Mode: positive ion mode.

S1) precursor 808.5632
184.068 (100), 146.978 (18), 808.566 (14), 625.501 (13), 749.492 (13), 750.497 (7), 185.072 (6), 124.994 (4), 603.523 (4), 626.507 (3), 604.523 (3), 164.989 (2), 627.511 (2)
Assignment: Best ion formula, uncertain: C42H83NO11P+. A better scan would help confirm this. Much of the strong signal is not assigned to this ion. RT 9.8 min.

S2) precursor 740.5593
184.076 (100, C12H10NO+), 599.514 (25, C36H72O4P+), 185.078 (11), 600.516 (9), 601.531 (4, C36H74O4P+), 263.244 (4), 306.282 (4), 107.084 (3), 95.088 (3)
Assignment: Probably PC O-34:4, C42H78NO7P, as [M+H]+. RT 11.7 min.

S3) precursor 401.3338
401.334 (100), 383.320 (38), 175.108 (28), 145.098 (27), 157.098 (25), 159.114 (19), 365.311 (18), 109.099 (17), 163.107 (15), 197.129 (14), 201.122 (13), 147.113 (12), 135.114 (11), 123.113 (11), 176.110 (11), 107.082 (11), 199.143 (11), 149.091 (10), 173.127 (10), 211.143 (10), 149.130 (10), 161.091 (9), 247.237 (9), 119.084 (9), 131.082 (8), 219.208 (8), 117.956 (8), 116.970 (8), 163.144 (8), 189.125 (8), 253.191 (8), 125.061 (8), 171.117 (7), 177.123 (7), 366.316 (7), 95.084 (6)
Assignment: Precursor loses H2O to 383.320, 2 H2O to 365.311. Fragments with one fitting formula: 171.117 C13H15+. RT 9.6 min.

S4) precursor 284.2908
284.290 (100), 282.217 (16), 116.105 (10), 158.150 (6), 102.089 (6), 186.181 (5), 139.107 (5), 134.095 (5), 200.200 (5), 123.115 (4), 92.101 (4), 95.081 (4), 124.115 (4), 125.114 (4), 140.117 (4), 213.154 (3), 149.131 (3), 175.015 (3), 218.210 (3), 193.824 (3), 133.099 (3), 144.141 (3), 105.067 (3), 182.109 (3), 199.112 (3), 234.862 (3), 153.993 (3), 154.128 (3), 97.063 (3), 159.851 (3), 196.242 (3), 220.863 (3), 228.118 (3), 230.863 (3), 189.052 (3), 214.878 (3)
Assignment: Best ion formula, uncertain: C18H38NO+. A better scan would help confirm this. RT 9.2 min.

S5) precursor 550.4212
378.407 (100, C26H52N+), 550.417 (28, C29H61NO6P+ precursor), 396.420 (28, C26H54NO+), 379.413 (26), 397.422 (13), 476.383 (11, C26H55NO4P+ (loss of C3H6O2)), 477.388 (11), 532.406 (11, C29H59NO5P+ (loss of H2O)), 155.008 (7, C3H8O5P+), 198.047 (7), 380.419 (7), 175.014 (6, C6H8O4P+), 533.420 (6), 506.365 (6), 180.065 (6, C9H10NO3+), 435.132 (6), 163.020 (5), 92.910 (5), 156.013 (5), 220.098 (5), 199.147 (5, C15H19+), 310.999 (5), 91.051 (5), 199.038 (5), 195.001 (5), 221.007 (5), 489.391 (5), 233.189 (4, C16H25O+), 377.310 (4), 154.987 (4, C6H4O3P+), 97.974 (4), 142.942 (4), 249.796 (4), 283.283 (4), 319.224 (4), 439.309 (4)
Assignment: Best ion formula, uncertain: C29H61NO6P+. RT 10.0 min.

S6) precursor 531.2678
119.083 (100), 133.065 (29, C9H9O+), 120.090 (15), 135.076 (14, C7H12NaO+), 529.394 (14), 263.124 (13), 369.346 (12), 529.318 (12), 117.068 (12), 97.105 (11), 107.084 (10, C8H11+), 288.132 (10), 529.353 (9), 109.096 (9), 193.090 (9), 359.260 (9), 173.074 (8), 93.030 (8, C4H6NaO+), 383.283 (8), 88.021 (8), 92.055 (8), 95.083 (8), 198.002 (8), 391.310 (8), 123.077 (8, C6H12NaO+), 362.269 (8), 171.062 (8, C6H12NaO4+), 180.108 (8), 287.272 (8, C21H35+), 444.357 (8), 105.074 (7), 157.094 (7), 265.127 (7), 389.296 (7), 412.250 (7), 498.290 (7)
Assignment: Best ion formula, uncertain: C24H45NaO9P+. Another ion of the same compound would help confirm this. RT 9.2 min.

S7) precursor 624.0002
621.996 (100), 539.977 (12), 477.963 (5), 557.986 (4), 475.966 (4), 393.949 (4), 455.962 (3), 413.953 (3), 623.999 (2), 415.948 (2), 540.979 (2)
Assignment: Reads as inorganic or metal-containing ion. RT 10.4 min.

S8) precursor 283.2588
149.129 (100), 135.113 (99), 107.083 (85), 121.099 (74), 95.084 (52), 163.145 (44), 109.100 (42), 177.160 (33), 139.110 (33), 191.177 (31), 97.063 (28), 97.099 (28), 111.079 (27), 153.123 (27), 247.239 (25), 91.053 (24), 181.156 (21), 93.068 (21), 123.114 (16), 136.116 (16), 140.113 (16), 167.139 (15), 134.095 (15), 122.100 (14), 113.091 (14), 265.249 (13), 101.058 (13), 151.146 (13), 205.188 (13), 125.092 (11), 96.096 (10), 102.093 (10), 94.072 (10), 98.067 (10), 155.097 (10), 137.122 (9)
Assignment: Best ion formula, uncertain: C18H35O2+. A better scan would help confirm this. Much of the strong signal is not assigned to this ion. RT 9.4 min.

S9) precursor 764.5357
623.513 (100, C38H72O4P+), 184.076 (77, C12H10NO+), 624.516 (42), 146.984 (18, C4H4O4P+), 625.521 (11), 707.473 (11), 583.485 (11), 313.278 (8), 131.089 (7), 354.286 (7), 185.080 (6), 119.088 (6), 239.240 (6), 561.497 (5, C33H70O4P+), 121.104 (4), 159.119 (4), 109.102 (4), 626.515 (4), 133.102 (4), 201.166 (4), 385.280 (4), 282.285 (4), 584.486 (4), 147.118 (4), 183.119 (3), 145.102 (3), 155.010 (3), 143.089 (3), 623.600 (3), 314.282 (3), 355.288 (3), 240.239 (3), 157.106 (3), 125.003 (3), 187.148 (3), 562.504 (3)
Assignment: Best ion formula, uncertain: C40H79NO10P+. A better scan would help confirm this. RT 11.8 min.

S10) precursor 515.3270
403.201 (100, C23H32O4P+), 347.139 (93, C19H24O4P+), 291.077 (53, C15H16O4P+), 513.468 (32), 404.205 (31), 512.463 (28), 348.139 (27), 197.040 (18), 459.264 (17, C27H40O4P+ (loss of C4H8)), 460.265 (14), 515.326 (13, C31H48O4P+ precursor), 215.046 (13), 461.301 (10), 144.097 (9), 376.029 (9), 96.091 (9), 341.315 (9, C25H41+), 342.131 (9), 193.082 (9), 264.263 (9), 154.080 (9), 329.131 (9, C19H22O3P+), 193.045 (8), 487.330 (8, C30H48O3P+ (loss of CO)), 177.132 (8), 184.075 (8), 204.089 (8), 168.063 (8), 313.170 (7), 385.191 (7, C23H30O3P+), 327.280 (7), 420.790 (7), 290.085 (7), 316.902 (7), 331.761 (7), 215.134 (7)
Assignment: Ion C31H48O4P+, likely [M+H]+ of C31H47O4P; structure open. RT 11.1 min.
Structure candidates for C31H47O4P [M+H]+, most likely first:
- CC(=O)CP(=O)(Oc1ccc(C(C)(C)C)cc1C(C)(C)C)Oc1ccc(C(C)(C)C)cc1C(C)(C)C (in silico) 0.06
- CC(C)(C)c1cc2c(c(C(C)(C)C)c1)OP(=O)(O)Oc1c(cc(C(C)(C)C)cc1C(C)(C)C)CCC2 0.06
- not listed 0.88

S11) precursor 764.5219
184.072 (100, C5H15NO4P+), 623.502 (81, C41H67O4+), 582.543 (66), 282.280 (60, C18H36NO+), 624.507 (53, C37H71NO4P+), 300.287 (35, C18H38NO2+), 583.546 (34, C40H71O2+), 337.272 (31, C21H37O3+), 185.077 (29), 600.554 (21), 625.511 (20), 601.562 (19), 264.268 (19, C18H34N+), 564.536 (16), 584.546 (14), 263.234 (14, C18H31O+), 330.277 (13, C22H36NO+), 338.279 (13, C17H41NO3P+), 203.178 (10, C15H23+), 339.285 (10, C21H39O3+), 186.080 (10), 283.284 (10), 175.148 (9, C13H19+), 342.302 (9), 306.274 (9), 252.269 (8, C17H34N+), 135.115 (8, C10H15+), 119.085 (8, C9H11+), 265.258 (8), 318.296 (7, C18H40NO3+), 359.262 (7), 133.098 (7), 161.132 (7, C12H17+), 267.209 (7), 171.114 (6, C13H15+), 201.157 (6)
Assignment: Best ion formula, uncertain: C43H75NO8P+. RT 11.6 min.

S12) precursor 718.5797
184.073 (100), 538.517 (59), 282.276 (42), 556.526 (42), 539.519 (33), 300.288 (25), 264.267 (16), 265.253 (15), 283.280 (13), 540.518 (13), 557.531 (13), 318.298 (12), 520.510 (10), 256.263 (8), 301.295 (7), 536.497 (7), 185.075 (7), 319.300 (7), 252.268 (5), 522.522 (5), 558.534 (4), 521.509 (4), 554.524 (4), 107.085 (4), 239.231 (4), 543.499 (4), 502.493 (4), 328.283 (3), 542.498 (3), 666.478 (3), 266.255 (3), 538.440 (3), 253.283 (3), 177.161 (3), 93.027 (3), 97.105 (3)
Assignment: Precursor loses C6H10O5 to 556.526, C6H12O6 to 538.517. RT 10.9 min.

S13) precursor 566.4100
425.391 (100), 426.393 (42), 394.397 (17), 155.005 (9), 427.397 (9), 395.406 (9), 216.060 (8, C5H15NO6P+), 109.097 (7), 173.017 (7), 184.069 (7), 351.350 (5), 428.395 (4), 505.358 (4, C27H54O6P+ (loss of C2H7NO)), 127.068 (4), 98.980 (4), 121.102 (4), 138.159 (4), 278.224 (3), 353.197 (3), 221.075 (3), 368.153 (3), 217.060 (3), 278.161 (3), 135.115 (3), 183.009 (3), 182.122 (3), 330.954 (3), 137.140 (3), 111.112 (3), 149.132 (3), 168.061 (3), 197.220 (3), 256.004 (3), 280.144 (3), 367.139 (3), 425.323 (3)
Assignment: Best ion formula, uncertain: C29H61NO7P+. Class: Glycerophospholipids. A better scan would help confirm this. RT 9.5 min.

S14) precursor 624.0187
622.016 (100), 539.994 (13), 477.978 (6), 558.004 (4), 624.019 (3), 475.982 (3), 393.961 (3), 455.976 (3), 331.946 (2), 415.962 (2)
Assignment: Reads as inorganic or metal-containing ion. A better scan would help confirm this. RT 9.8 min.

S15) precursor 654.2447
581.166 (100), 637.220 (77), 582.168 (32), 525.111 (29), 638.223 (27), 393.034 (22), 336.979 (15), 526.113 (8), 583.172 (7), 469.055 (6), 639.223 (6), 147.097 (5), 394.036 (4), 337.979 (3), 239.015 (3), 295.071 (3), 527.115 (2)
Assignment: Tentative formulas, best first: C29H40N3O14+ (score 0.14, explains 95%). Precursor loses NH3 to 637.220. RT 9.7 min.

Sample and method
Organism or sample type: Homo sapiens
Mass spectrometer: maXis
Preparation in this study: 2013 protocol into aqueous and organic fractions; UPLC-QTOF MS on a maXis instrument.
Method: organic extract, maXis
Material: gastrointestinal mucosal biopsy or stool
Dataset: Human dataset
